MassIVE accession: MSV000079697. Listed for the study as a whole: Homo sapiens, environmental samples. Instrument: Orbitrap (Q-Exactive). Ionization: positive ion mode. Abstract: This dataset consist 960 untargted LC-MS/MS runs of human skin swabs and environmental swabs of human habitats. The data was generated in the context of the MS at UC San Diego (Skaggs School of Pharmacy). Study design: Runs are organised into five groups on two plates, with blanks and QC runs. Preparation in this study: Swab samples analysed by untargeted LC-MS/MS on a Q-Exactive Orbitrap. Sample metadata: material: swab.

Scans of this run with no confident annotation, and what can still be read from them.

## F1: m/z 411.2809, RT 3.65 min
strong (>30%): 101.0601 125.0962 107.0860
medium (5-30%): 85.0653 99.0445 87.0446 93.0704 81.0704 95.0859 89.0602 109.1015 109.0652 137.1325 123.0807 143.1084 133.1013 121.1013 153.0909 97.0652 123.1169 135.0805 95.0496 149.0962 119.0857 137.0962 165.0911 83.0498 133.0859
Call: Fragments with one fitting formula: 149.0962 C10H13O+, 137.1325 C10H17+, 137.0962 C9H13O+, 135.0805 C9H11O+, 125.0962 C8H13O+, 123.1169 C9H15+, 123.0807 C8H11O+, 121.1013 C9H13+, 119.0857 C9H11+, 109.1015 C8H13+, 109.0652 C7H9O+, 107.0860 C8H11+, 101.0601 C5H9O2+, 99.0445 C5H7O2+, 97.0652 C6H9O+, 95.0859 C7H11+, 95.0496 C6H7O+, 93.0704 C7H9+, 89.0602 C4H9O2+, 87.0446 C4H7O2+, 85.0653 C5H9O+, 83.0498 C5H7O+, 81.0704 C6H9+. Often a marker: 89.0602 (polyethylene glycol unit); isomers are possible. No formula scored well. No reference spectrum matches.

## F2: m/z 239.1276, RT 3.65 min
strong (>30%): 105.0339 [C7H5O+] 163.0754 [C10H11O2+]
medium (5-30%): 89.0602 [C4H9O2+] 137.1326 [C10H17+] 164.0787 106.0373 95.0860 [C7H11+] 81.0705 [C6H9+] 197.1642 123.0806 [C8H11O+] 123.1172 [C9H15+] 95.0496 [C6H7O+] 133.0860
weak (<5%): 109.1016 [C8H13+] 107.0859 [C8H11+] 93.0703 [C7H9+] 119.0860 [C9H11+] 195.0804 175.1482 222.1484 121.1015 109.0652 85.0653 239.1267 [precursor] 153.0909 196.1694 135.1168 137.0962
Call: Ion C13H19O4+, likely [M+H]+ of C13H18O4; structure open. Class: Benzene and substituted derivatives. A better scan would help confirm this.

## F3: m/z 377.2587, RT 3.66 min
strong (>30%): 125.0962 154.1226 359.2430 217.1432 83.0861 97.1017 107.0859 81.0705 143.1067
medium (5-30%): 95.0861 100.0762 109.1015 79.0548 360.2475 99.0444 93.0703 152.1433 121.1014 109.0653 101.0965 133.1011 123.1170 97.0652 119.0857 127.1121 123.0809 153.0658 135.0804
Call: Fragments with one fitting formula: 152.1433 C10H18N+, 143.1067 C8H15O2+, 127.1121 C8H15O+, 125.0962 C8H13O+, 123.1170 C9H15+, 123.0809 C8H11O+, 121.1014 C9H13+, 119.0857 C9H11+, 109.1015 C8H13+, 109.0653 C7H9O+, 107.0859 C8H11+, 101.0965 C6H13O+, 100.0762 C5H10NO+, 99.0444 C5H7O2+, 97.1017 C7H13+, 97.0652 C6H9O+, 95.0861 C7H11+, 93.0703 C7H9+, 83.0861 C6H11+, 81.0705 C6H9+, 79.0548 C6H7+. No formula scored well. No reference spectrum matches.

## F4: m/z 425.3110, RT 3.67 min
strong (>30%): 117.0913 [C6H13O2+] 123.1170 [C9H15+] 268.1655 240.1705 81.0705 [C6H9+] 89.0602 [C4H9O2+] 137.1325 [C10H17+] 285.1919 197.1652 109.0651 [C7H9O+] 99.0809 [C6H11O+] 99.0444 [C5H7O2+] 83.0498 [C5H7O+]
medium (5-30%): 95.0862 [C7H11+] 175.1332 [C9H19O3+] 357.0677 143.1069 [C8H15O2+] 93.0704 [C7H9+] 107.0860 [C8H11+] 115.0757 [C6H11O2+] 133.0858 125.0977 152.1453 97.0654 [C6H9O+] 101.0601 [C5H9O2+] 123.0806 [C8H11O+] 95.0496 [C6H7O+] 135.0807 [C9H11O+]
Call: Ion C21H45O8+, likely [M+H]+ of C21H44O8; structure open. A better scan would help confirm this.

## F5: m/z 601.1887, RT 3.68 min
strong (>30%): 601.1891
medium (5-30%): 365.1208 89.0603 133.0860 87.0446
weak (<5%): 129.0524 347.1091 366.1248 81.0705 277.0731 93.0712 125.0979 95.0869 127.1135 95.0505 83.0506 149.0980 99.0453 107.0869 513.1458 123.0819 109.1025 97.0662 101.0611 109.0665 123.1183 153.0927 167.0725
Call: [M+Na]+ of C28H34O13; best candidate, uncertain: O=C(OCCOCCO)c1ccccc1C(=O)OCCOCCOC(=O)c1ccccc1C(=O)OCCOCCO.

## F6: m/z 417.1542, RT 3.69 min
strong (>30%): 167.0703 [C9H11O3+] 181.0495 [C9H9O4+]
medium (5-30%): 191.0703 [C11H11O3+] 417.1566 [precursor] 173.0598 [C11H9O2+] 99.0445 [C5H7O2+] 89.0603 [C4H9O2+] 387.1439 [C21H23O7+] 233.0806 [C13H13O4+] 168.0737 149.0600 [C9H9O2+] 383.2448 205.0860 [C12H13O3+] 163.0753 [C10H11O2+] 133.0861 235.0966 [C13H15O4+] 330.1096 83.0861 [C6H11+] 100.0760 107.0495 [C7H7O+] 137.1323 [C10H17+] 182.0528 95.0861 [C7H11+]
weak (<5%): 123.0442 [C7H7O2+] 189.1275 [C13H17O+] 131.0492 [C9H7O+] 101.0602 [C5H9O2+] 87.0446 [C4H7O2+]
Call: [M+H-H2O]+ of C22H26O9; best candidate, uncertain: Ciwujiatone, COc1cc(C(=O)C2COC(c3cc(OC)c(O)c(OC)c3)C2CO)cc(OC)c1O. Class: Furanoid lignans.
Chance of each structure for C22H26O9 [M+H-H2O]+: Ciwujiatone, COc1cc(C(=O)C2COC(c3cc(OC)c(O)c(OC)c3)C2CO)cc(OC)c1O 0.54 | COc1cc(C2OCC3C2COC3(O)c2cc(OC)c(O)c(OC)c2)cc(OC)c1O (in silico) 0.03 | other 0.43

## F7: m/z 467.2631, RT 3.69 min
strong (>30%): 467.2623 [precursor] 251.1253
medium (5-30%): 199.1804 137.1324 [C10H17+] 89.0603 [C4H9O2+] 81.0705 [C6H9+] 100.0761 125.0977 133.0863 117.0913 [C6H13O2+] 99.0445 [C5H7O2+] 97.0653 [C6H9O+] 293.1360 252.1289 95.0862 [C7H11+] 213.1484 [C12H21O3+] 87.0447 [C4H7O2+] 152.1434 107.0859 [C8H11+] 93.0703 [C7H9+] 123.1170 [C9H15+] 265.1417 115.0757 [C6H11O2+] 83.0861 [C6H11+] 242.1860
weak (<5%): 109.0651 [C7H9O+] 101.0603 [C5H9O2+] 167.0680
Call: Best ion formula, uncertain: C25H39O8+. A better scan would help confirm this.

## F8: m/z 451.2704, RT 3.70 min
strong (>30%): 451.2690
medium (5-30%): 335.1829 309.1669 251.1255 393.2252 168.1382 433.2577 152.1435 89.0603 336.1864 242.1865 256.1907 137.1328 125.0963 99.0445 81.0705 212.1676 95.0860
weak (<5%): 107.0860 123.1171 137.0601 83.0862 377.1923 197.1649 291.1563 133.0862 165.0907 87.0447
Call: Fragments with one fitting formula: 152.1435 C10H18N+, 137.1328 C10H17+, 125.0963 C8H13O+, 123.1171 C9H15+, 107.0860 C8H11+, 99.0445 C5H7O2+, 95.0860 C7H11+, 89.0603 C4H9O2+, 87.0447 C4H7O2+, 83.0862 C6H11+, 81.0705 C6H9+. Often a marker: 89.0603 (polyethylene glycol unit); isomers are possible. No formula scored well. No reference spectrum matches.

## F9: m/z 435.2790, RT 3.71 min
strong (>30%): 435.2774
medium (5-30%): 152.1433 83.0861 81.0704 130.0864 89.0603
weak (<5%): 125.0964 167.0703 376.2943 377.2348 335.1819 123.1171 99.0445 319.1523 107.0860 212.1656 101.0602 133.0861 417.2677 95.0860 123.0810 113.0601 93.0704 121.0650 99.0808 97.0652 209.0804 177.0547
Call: Fragments with one fitting formula: 152.1433 C10H18N+, 130.0864 C6H12NO2+, 125.0964 C8H13O+, 123.1171 C9H15+, 123.0810 C8H11O+, 121.0650 C8H9O+, 113.0601 C6H9O2+, 107.0860 C8H11+, 101.0602 C5H9O2+, 99.0808 C6H11O+, 99.0445 C5H7O2+, 97.0652 C6H9O+, 95.0860 C7H11+, 93.0704 C7H9+, 89.0603 C4H9O2+, 83.0861 C6H11+, 81.0704 C6H9+. Often a marker: 89.0603 (polyethylene glycol unit); isomers are possible. No formula scored well. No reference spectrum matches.

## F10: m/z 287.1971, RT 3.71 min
strong (>30%): 83.0861 [C6H11+] 143.1180 [C7H15N2O+] 119.1069 [C6H15O2+] 143.0815 [C6H11N2O2+] 101.0965 [C6H13O+]
medium (5-30%): 287.1935 81.0704 [C6H9+] 149.1323 [C11H17+] 226.1800 [C13H24NO2+] 95.0861 [C7H11+] 97.0653 [C6H9O+] 231.1588 [C12H23O4+] 93.0704 [C7H9+] 109.1025 121.1013 [C9H13+] 243.2107 107.0857 [C8H11+] 167.1455 126.0914 [C7H12NO+] 196.1334 [C11H18NO2+] 135.1173 [C10H15+] 123.1173 [C9H15+] 105.0713 153.1292 171.1155 109.0661 114.0927 111.0820
Call: Best ion formula, uncertain: C14H27N2O4+.

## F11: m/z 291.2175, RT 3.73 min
strong (>30%): 157.1223 [C9H17O2+] 115.0756 [C6H11O2+] 99.0808 [C6H11O+] 81.0705 [C6H9+]
medium (5-30%): 97.0653 [C6H9O+] 117.0913 [C6H13O2+] 227.1835 95.0860 [C7H11+] 101.0965 [C6H13O+] 107.0859 [C8H11+] 99.0445 [C5H7O2+] 158.1256 83.0861 [C6H11+] 93.0704 [C7H9+] 251.1059 149.0958 [C10H13O+] 119.0857 [C9H11+] 123.0806 [C8H11O+] 121.1014 [C9H13+] 109.1014 [C8H13+] 125.0964 [C8H13O+] 275.2046 135.0806 [C9H11O+] 109.0649 [C7H9O+] 159.1169 [C12H15+] 275.1666 95.0495 [C6H7O+] 163.1113
Call: Ion C15H31O5+, likely [M+H]+ of C15H30O5; structure open. A better scan would help confirm this.

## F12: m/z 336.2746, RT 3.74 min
strong (>30%): 157.1224 [C9H17O2+] 143.1067 [C8H15O2+] 291.2167 [C15H31O5+] 99.0809 [C6H11O+] 115.0758 [C6H11O2+]
medium (5-30%): 81.0706 [C6H9+] 152.1435 [C10H18N+] 83.0861 [C6H11+] 101.0965 [C6H13O+] 252.1705 123.1174 [C9H15+] 121.1014 [C9H13+] 95.0861 [C7H11+] 292.2206 117.0914 [C6H13O2+] 278.1490 107.0859 [C8H11+] 97.0653 [C6H9O+] 137.1326 [C10H17+] 319.1958 156.1382 [C9H18NO+] 99.0445 [C5H7O2+] 123.0808 [C8H11O+] 109.0653 [C7H9O+] 125.0965 [C8H13O+] 135.0819 158.1277 93.0712
Call: Best ion formula, uncertain: C17H38NO5+. This spectrum alone may not be enough to confirm it.

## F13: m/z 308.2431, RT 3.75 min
strong (>30%): 171.1128 157.1223 [C9H17O2+] 99.0809 [C6H11O+] 205.1222
medium (5-30%): 115.0756 [C6H11O2+] 291.2236 223.1326 99.0445 [C5H7O2+] 83.0861 [C6H11+] 81.0704 [C6H9+] 291.1981 117.0913 [C6H13O2+] 107.0858 [C8H11+] 127.1119 [C8H15O+] 109.0651 [C7H9O+] 128.1069 97.0652 [C6H9O+] 163.1117 [C11H15O+] 95.0860 [C7H11+] 123.0808 [C8H11O+] 93.0702 [C7H9+] 109.1014 [C8H13+] 158.1258 121.1014 [C9H13+] 125.0961 [C8H13O+] 121.0649 [C8H9O+] 273.1889 119.0858 [C9H11+]
Call: Ion C15H34NO5+, likely [M+NH4]+ of C15H30O5; structure open.

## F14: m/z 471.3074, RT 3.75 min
strong (>30%): 471.3088 [precursor] 371.2178 [C18H31N2O6+] 89.0603 123.1170 [C9H15+] 202.1073 [C9H16NO4+]
medium (5-30%): 133.0861 324.2162 [C18H30NO4+] 81.0705 [C6H9+] 83.0862 [C6H11+] 87.0445 [C4H7O2+] 125.0963 [C8H13O+] 99.0445 [C5H7O2+] 331.1869 [C15H27N2O6+] 107.0858 [C8H11+] 95.0861 [C7H11+] 372.2208 85.0655 [C5H9O+] 162.0763 [C6H12NO4+] 116.0712 [C5H10NO2+] 137.1323 [C10H17+] 123.0805 [C8H11O+] 101.0601 [C5H9O2+] 109.1027 109.0653 [C7H9O+] 121.1011 [C9H13+] 143.1082 165.0907 [C10H13O2+] 189.1299
Call: Best ion formula, uncertain: C24H43N2O7+. A better scan would help confirm this.

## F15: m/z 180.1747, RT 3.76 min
strong (>30%): 180.1746 [precursor]
medium (5-30%): 105.0338 163.1479 [C12H19+] 107.0859 [C8H11+] 81.0704 [C6H9+] 93.0703 [C7H9+] 121.1014 [C9H13+] 95.0860 [C7H11+] 83.0861 [C6H11+] 79.0548 [C6H7+] 135.1168 [C10H15+] 97.1016 [C7H13+] 109.1015 [C8H13+] 121.0651 95.0495
weak (<5%): 96.0821 97.0652 123.0806 149.0599 110.0970 [C7H12N+] 135.0804 111.0808 84.0813 [C5H10N+] 163.0755 133.0174 153.9782 91.0547 [C7H7+] 123.0442
Call: The ion is C12H22N+. Possibly formed in the source.

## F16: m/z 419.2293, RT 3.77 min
strong (>30%): 227.1275 [C12H19O4+] 213.1120 [C11H17O4+] 83.0861 [C6H11+] 245.1381 [C12H21O5+] 231.1225 [C11H19O5+] 189.1121 [C9H17O4+] 175.0965 [C8H15O4+] 125.0963 [C8H13O+] 401.2170 [C20H33O8+] 97.1017 [C7H13+] 111.0808 [C7H11O+]
medium (5-30%): 81.0705 [C6H9+] 157.0860 [C8H13O3+] 383.2059 [C20H31O7+] 107.0859 [C8H11+] 402.2205 152.1433 228.1313 93.0703 [C7H9+] 95.0859 [C7H11+] 89.0602 [C4H9O2+] 97.0653 [C6H9O+] 171.1035 129.0548 [C6H9O3+] 167.0703 [C9H11O3+] 246.1423 135.0805 [C9H11O+] 201.1118 [C10H17O4+]
Call: Best ion formula, uncertain: C20H35O9+.

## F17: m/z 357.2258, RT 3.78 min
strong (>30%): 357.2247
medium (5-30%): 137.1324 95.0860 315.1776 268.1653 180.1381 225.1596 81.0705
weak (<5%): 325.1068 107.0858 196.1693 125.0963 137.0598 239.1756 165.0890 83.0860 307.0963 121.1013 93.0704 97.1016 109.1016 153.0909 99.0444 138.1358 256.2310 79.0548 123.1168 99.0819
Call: Fragments with one fitting formula: 137.1324 C10H17+, 125.0963 C8H13O+, 123.1168 C9H15+, 121.1013 C9H13+, 109.1016 C8H13+, 107.0858 C8H11+, 99.0444 C5H7O2+, 97.1016 C7H13+, 95.0860 C7H11+, 93.0704 C7H9+, 83.0860 C6H11+, 81.0705 C6H9+, 79.0548 C6H7+. No formula scored well. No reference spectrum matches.

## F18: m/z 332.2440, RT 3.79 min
strong (>30%): 116.0709 332.2432 [precursor] 167.0703 [C9H11O3+] 137.0598 [C8H9O2+]
medium (5-30%): 202.1077 [C9H16NO4+] 81.0705 [C6H9+] 174.0764 [C7H12NO4+] 288.0991 95.0860 [C7H11+] 272.2217 [C15H30NO3+] 149.0600 [C9H9O2+] 93.0702 [C7H9+] 117.0745 144.1018
weak (<5%): 123.1170 [C9H15+] 107.0859 [C8H11+] 121.1014 [C9H13+] 152.1435 [C10H18N+] 123.0807 [C8H11O+] 83.0861 [C6H11+] 109.1014 [C8H13+] 279.2322 102.0554 168.0760 151.1136 133.1028 315.2000 99.0454
Call: Best ion formula, uncertain: C17H34NO5+. This spectrum alone may not be enough to confirm it.

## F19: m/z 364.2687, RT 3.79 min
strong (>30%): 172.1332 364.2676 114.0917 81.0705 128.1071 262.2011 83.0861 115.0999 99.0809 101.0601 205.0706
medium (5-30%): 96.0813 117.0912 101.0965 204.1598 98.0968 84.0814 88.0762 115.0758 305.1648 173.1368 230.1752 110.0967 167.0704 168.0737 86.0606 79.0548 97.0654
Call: Candidate ion formulas, none certain: C18H38NO6+, score 0.79. Assuming C18H38NO6+: fragments: 262.2011 C13H28NO4+, 230.1752 C12H24NO3+, 204.1598 C10H22NO3+, 172.1332 C9H18NO2+, 167.0704 C9H11O3+, 117.0912 C6H13O2+, 115.0758 C6H11O2+, 101.0965 C6H13O+, 101.0601 C5H9O2+, 99.0809 C6H11O+, 97.0654 C6H9O+, 83.0861 C6H11+, 81.0705 C6H9+, 79.0548 C6H7+. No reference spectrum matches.
